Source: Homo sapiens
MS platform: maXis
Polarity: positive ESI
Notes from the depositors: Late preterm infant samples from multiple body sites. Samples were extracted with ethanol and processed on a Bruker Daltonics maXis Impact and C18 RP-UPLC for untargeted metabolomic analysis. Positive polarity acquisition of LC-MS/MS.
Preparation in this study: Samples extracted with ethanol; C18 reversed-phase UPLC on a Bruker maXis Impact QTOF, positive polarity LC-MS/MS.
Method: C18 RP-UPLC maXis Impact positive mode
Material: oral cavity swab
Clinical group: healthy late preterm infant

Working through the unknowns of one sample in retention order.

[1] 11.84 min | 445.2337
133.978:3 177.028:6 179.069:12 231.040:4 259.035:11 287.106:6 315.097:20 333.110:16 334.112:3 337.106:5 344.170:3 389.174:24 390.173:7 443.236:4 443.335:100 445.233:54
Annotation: Ion formula probably C20H39NaO7P+.

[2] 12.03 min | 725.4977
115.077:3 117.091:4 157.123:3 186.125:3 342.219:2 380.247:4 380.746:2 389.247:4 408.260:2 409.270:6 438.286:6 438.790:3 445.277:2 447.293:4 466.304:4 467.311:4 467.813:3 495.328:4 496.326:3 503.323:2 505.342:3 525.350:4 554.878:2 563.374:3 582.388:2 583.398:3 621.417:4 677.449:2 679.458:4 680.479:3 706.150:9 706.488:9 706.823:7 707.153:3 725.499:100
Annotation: Neutral losses: CH3NO to 680.479, C2H6O to 679.458. No formula scored well. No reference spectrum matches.

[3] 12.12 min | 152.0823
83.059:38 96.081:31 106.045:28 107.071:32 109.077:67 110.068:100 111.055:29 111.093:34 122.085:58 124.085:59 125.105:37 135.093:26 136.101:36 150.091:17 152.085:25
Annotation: Ion formula C7H10N3O+; adduct and structure open. This scan alone may not settle the call.

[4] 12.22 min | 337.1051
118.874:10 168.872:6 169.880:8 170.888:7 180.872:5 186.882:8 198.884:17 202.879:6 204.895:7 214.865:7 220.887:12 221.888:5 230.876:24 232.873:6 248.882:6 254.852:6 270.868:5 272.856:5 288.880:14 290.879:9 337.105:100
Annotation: Ion formula probably C18H18NaO5+. This scan alone may not settle the call.

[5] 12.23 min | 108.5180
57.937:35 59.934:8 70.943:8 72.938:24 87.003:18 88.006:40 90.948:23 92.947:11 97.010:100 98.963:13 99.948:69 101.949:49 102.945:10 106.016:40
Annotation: Reads as inorganic or metal-containing ion. This scan alone may not settle the call.

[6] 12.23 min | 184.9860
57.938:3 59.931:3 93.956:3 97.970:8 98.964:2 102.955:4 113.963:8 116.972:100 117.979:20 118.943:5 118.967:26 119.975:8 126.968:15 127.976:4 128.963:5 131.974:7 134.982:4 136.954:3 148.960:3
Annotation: Reads as inorganic or metal-containing ion.

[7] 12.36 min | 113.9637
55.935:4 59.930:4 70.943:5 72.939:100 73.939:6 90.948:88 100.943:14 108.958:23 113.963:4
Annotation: Reads as inorganic or metal-containing ion.

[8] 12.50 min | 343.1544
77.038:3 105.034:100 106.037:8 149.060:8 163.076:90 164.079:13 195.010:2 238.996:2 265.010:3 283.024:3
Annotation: [M+H]+ of C20H22O5; best candidate, uncertain: Di(propylene glycol) dibenzoate, CC(COCC(C)OC(=O)c1ccccc1)OC(=O)c1ccccc1. Class: Benzene and substituted derivatives.
Annotated peaks: 105.034 C7H5O+; 149.060 C9H9O2+ (loss of C11H14O3); 163.076 C10H11O2+ (loss of C10H12O3)
Candidates for C20H22O5 [M+H]+, with the chance of each: 0.60 Di(propylene glycol) dibenzoate, CC(COCC(C)OC(=O)c1ccccc1)OC(=O)c1ccccc1; 0.11 2-(2-benzoyloxypropoxy)propyl benzoate, CC(COC(=O)c1ccccc1)OCC(C)OC(=O)c1ccccc1; 0.10 3-(3-benzoyloxypropoxy)propyl benzoate, O=C(OCCCOCCCOC(=O)c1ccccc1)c1ccccc1; 0.09 2-(1-benzoyloxypropan-2-yloxy)propyl benzoate, CC(COC(=O)c1ccccc1)OC(C)COC(=O)c1ccccc1; 0.10 not listed
